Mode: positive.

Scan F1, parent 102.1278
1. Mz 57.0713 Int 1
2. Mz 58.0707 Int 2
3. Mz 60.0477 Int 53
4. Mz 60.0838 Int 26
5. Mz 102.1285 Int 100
Tentative composition C6H16N+. Retention 117 s.

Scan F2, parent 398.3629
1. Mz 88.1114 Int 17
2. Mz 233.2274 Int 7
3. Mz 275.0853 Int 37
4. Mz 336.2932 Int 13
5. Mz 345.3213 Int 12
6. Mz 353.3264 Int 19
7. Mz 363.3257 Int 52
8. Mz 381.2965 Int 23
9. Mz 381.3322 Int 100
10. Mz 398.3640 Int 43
Precursor loses H2O + NH3 to 363.3257. Small ions: 88.1114 C5H14N+. Formula: undetermined. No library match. Retention 123 s.

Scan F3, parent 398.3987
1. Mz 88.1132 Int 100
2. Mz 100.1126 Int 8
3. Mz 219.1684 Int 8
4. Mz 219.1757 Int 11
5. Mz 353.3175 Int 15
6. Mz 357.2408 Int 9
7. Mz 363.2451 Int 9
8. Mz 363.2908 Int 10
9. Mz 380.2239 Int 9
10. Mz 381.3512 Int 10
Tentative composition C25H52NO2+. Retention 105 s.
Fragment ions: 100.1126 C6H14N+; 88.1132 C5H14N+

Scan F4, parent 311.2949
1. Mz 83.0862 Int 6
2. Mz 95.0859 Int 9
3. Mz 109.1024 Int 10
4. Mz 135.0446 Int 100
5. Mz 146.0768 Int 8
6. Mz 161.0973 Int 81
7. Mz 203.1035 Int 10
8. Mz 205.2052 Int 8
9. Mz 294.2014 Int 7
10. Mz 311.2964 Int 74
The ion is C20H39O2+. This scan alone may not settle the call. Retention 107 s.

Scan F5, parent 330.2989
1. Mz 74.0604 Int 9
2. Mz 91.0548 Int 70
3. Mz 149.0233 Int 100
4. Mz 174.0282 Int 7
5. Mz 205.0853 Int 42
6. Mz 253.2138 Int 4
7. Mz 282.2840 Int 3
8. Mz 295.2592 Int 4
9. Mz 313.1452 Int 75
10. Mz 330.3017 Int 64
The ion is C19H40NO3+. Retention 133 s.

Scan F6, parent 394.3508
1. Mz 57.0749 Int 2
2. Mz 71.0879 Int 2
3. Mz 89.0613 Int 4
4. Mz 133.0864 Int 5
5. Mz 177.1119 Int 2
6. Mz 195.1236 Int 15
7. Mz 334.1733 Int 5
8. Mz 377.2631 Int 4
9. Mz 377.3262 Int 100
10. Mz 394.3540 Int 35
Precursor loses NH3 to 377.3262. Small ions: 133.0864 C6H13O3+. Ranked ion formulas (unconfirmed): C25H48NS+ 0.13. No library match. Retention 104 s.

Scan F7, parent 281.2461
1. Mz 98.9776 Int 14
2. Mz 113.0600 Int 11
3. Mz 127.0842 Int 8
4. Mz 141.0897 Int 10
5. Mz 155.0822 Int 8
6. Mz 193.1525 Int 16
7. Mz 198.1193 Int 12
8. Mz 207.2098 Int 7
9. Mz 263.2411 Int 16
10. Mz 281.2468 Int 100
Tentative composition C18H33O2+. This scan alone may not settle the call. Retention 135 s.

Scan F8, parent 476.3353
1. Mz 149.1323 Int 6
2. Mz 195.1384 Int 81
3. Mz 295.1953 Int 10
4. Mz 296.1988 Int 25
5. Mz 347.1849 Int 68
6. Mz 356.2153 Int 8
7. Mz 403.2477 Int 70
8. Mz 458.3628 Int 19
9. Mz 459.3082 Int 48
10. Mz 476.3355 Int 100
Ion C28H46NO5+, likely [M+NH4]+ of C28H42O5; structure open. Retention 138 s.
Fragment ions: 476.3355 C28H46NO5+ precursor; 459.3082 C28H43O5+; 403.2477 C24H35O5+; 347.1849 C20H27O5+; 296.1988 C17H28O4+•; 195.1384 C12H19O2+; 149.1323 C11H17+

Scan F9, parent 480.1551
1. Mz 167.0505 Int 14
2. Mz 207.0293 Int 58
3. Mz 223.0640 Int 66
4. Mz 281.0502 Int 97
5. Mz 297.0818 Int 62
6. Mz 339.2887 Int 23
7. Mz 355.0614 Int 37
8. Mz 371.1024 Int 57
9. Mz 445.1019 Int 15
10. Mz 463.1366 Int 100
Reads as siloxane background ion. Retention 128 s.

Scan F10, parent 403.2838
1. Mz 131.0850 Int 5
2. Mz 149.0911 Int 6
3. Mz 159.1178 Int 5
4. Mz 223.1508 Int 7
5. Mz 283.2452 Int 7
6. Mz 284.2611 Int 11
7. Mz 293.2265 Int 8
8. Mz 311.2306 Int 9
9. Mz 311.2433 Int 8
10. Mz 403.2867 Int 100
Tentative composition C25H39O4+. Retention 120 s.

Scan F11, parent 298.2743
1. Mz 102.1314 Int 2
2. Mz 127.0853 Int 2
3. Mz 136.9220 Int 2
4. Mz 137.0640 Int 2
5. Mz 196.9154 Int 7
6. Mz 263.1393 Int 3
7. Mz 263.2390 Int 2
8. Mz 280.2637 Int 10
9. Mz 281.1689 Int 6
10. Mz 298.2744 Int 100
The ion is C18H36NO2+. Retention 114 s.

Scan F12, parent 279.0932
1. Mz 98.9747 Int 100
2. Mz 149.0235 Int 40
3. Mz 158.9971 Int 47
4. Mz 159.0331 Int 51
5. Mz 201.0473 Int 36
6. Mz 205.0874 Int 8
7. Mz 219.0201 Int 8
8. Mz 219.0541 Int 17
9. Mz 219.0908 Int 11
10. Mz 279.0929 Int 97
The ion is C18H16OP+. Some main peaks are unassigned, so the spectrum may be mixed. Retention 140 s.

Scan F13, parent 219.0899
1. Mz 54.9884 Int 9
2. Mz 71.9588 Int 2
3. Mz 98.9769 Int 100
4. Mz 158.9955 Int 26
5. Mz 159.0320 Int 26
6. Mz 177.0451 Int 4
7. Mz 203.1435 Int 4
Reads as metal adduct ion. Retention 119 s.

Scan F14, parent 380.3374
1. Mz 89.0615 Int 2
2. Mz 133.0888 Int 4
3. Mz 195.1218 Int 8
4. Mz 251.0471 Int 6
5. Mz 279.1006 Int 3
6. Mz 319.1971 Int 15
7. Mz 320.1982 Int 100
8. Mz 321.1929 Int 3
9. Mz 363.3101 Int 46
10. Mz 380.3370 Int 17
The ion is C20H46NO5+. This scan alone may not settle the call. Some main peaks are unassigned, so the spectrum may be mixed. Retention 110 s.

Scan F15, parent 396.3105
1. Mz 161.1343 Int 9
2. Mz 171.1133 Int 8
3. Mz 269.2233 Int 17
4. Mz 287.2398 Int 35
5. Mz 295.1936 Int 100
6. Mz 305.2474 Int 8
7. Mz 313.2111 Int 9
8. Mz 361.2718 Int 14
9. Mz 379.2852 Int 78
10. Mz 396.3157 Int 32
Precursor loses NH3 to 379.2852. Formula: undetermined. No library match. Retention 125 s.

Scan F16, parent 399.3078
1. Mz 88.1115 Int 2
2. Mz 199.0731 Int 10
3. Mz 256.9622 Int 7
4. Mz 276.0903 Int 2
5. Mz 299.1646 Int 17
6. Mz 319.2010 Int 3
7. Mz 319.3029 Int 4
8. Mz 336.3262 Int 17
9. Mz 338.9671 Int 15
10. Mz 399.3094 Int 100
The ion is C21H44NaO5+. This ion alone may not settle the call. Retention 113 s.

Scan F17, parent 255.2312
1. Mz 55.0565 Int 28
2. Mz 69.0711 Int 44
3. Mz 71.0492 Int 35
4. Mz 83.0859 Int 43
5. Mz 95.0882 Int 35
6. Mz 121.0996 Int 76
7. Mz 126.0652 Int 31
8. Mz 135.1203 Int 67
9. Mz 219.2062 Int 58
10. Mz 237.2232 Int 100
Small ions: 83.0859 C6H11+, 69.0711 C5H9+. Formula: undetermined. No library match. Retention 124 s.

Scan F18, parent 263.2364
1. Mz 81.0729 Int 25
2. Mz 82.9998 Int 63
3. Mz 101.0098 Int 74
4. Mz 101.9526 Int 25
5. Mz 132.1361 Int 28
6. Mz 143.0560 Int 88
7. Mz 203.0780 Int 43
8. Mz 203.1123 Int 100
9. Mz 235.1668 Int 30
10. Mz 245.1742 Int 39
The ion is C18H31O+. This scan alone may not settle the call. Some main peaks are unassigned, so the spectrum may be mixed. Retention 135 s.

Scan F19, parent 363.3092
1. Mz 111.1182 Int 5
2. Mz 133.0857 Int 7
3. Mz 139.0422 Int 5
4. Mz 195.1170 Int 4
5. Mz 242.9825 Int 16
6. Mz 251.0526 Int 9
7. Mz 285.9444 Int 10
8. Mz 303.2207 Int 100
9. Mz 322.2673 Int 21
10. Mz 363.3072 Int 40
Tentative composition C20H43O5+. Retention 112 s.

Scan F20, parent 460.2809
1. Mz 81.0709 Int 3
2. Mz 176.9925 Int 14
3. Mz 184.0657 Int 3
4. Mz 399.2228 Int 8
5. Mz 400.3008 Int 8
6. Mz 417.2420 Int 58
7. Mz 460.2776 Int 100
The ion is C21H44NNaO6P+. This ion alone may not settle the call. Retention 123 s.

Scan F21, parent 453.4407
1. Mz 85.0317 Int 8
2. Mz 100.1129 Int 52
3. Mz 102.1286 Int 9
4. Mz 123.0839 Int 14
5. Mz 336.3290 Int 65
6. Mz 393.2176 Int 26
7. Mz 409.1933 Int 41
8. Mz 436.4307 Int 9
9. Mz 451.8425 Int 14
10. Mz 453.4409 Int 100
Small ions: 102.1286 C6H16N+, 100.1129 C6H14N+. Formula: undetermined. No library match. Retention 118 s.

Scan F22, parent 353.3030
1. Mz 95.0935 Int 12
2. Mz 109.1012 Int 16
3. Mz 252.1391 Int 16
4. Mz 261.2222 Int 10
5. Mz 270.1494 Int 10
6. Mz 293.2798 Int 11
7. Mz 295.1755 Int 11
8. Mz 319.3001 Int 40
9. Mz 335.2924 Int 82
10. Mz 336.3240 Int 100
The ion is C22H41O3+. This scan alone may not settle the call. Retention 112 s.

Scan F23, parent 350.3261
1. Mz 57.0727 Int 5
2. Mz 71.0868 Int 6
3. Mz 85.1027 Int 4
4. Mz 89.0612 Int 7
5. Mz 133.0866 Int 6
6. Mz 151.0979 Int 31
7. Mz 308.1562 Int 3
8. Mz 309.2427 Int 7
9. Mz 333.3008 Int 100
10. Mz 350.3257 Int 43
Tentative composition C19H44NO4+. This scan alone may not settle the call. Retention 112 s.
Chance of each structure for C19H40O4 [M+NH4]+: 11% 2-[2-(2-tridecoxyethoxy)ethoxy]ethanol, CCCCCCCCCCCCCOCCOCCOCCO; 3% 2-[2-[2-(11-methyldodecoxy)ethoxy]ethoxy]ethanol, CC(C)CCCCCCCCCCOCCOCCOCCO; 86% not listed
Fragment ions: 350.3257 C19H44NO4+ precursor; 333.3008 C19H41O4+

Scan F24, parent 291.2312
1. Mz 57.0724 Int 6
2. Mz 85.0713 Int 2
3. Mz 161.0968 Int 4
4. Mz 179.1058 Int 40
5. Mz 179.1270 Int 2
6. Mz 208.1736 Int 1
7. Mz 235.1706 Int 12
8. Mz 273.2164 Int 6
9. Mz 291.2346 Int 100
Precursor loses C4H8 to 235.1706. Ranked ion formulas (unconfirmed): C19H31O2+ 0.72. The first would be C19H30O2 as [M+H]+. Assuming C19H31O2+: fragments: 235.1706 C15H23O2+, 179.1058 C11H15O2+, 161.0968 C11H13O+. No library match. Retention 114 s.

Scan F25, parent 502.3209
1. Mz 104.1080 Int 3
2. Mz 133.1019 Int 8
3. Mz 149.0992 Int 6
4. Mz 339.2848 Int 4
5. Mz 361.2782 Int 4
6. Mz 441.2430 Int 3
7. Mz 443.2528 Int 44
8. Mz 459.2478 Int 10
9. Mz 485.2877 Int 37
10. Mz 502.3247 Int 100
Small ions: 133.1019 C10H13+, 104.1080 C5H14NO+. Formula: undetermined. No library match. Retention 116 s.

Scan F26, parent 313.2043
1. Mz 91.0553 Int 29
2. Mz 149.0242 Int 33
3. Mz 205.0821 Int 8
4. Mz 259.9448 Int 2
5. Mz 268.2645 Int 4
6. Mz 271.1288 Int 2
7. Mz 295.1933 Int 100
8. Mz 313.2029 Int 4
Precursor loses H2O to 295.1933. Small ions: 91.0553 C7H7+. Commonly read as 91.0553 (benzyl or tropylium), though other structures fit. Formula: undetermined. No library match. Retention 132 s.

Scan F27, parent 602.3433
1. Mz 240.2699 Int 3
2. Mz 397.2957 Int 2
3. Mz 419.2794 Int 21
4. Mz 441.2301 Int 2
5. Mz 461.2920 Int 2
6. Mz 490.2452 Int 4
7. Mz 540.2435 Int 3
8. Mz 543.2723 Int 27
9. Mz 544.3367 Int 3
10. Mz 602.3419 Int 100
Likely the lipid PC 20:1;O (C28H54NO9P, [M+Na]+). Retention 110 s.
Fragment ions: 602.3419 C28H54NNaO9P+ precursor; 543.2723 C25H45NaO9P+; 461.2920 C27H41O6+; 240.2699 C16H34N+

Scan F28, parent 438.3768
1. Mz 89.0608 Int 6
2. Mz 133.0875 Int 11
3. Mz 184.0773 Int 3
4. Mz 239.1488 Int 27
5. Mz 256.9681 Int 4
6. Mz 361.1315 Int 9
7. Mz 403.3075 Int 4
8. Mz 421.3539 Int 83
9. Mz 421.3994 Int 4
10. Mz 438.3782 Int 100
Ion C23H52NO6+, likely [M+NH4]+ of C23H48O6; structure open. Class: Organooxygen compounds. This scan alone may not settle the call. Retention 102 s.
Chance of each structure for C23H48O6 [M+NH4]+: 18% 2-[2-[2-[2-(2-tridecoxyethoxy)ethoxy]ethoxy]ethoxy]ethanol, CCCCCCCCCCCCCOCCOCCOCCOCCOCCO; 82% not listed
Fragment ions: 438.3782 C23H52NO6+ precursor; 421.3539 C23H49O6+; 239.1488 C10H23O6+

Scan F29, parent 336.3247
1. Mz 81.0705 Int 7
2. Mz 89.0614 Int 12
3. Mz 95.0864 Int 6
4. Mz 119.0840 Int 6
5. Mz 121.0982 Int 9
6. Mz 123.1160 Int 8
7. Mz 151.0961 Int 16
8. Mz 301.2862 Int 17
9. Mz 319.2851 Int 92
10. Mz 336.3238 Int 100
Tentative composition C22H42NO+. Retention 114 s.

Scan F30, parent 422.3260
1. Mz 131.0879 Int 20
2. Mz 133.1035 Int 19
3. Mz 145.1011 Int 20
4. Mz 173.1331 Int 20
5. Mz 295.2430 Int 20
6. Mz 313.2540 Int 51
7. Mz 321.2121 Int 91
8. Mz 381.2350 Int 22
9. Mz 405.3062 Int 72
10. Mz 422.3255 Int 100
The ion is C25H44NO4+. This scan alone may not settle the call. Retention 137 s.

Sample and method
Run type: pooled QC
Dataset: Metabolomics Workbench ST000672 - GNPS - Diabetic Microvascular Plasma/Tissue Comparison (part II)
